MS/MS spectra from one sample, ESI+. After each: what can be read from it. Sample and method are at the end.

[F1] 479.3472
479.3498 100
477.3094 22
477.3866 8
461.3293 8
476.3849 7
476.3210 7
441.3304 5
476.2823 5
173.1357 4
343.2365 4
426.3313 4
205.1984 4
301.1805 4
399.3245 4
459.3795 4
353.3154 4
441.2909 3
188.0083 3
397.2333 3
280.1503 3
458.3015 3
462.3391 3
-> Not annotated. RT 7.0 min.

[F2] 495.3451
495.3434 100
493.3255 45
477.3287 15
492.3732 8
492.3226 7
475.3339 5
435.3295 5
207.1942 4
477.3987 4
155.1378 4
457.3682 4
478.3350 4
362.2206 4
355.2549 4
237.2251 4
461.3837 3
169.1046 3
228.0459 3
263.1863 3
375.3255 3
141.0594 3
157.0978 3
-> Tentative composition C30H48NaO4+. RT 6.9 min.

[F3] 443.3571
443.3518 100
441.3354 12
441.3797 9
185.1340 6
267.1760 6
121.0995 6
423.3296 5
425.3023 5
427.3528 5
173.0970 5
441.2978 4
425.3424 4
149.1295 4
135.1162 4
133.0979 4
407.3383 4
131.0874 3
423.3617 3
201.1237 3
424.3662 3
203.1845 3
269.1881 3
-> Low-mass fragments fit 135.1162 C10H15+. RT 6.9 min.
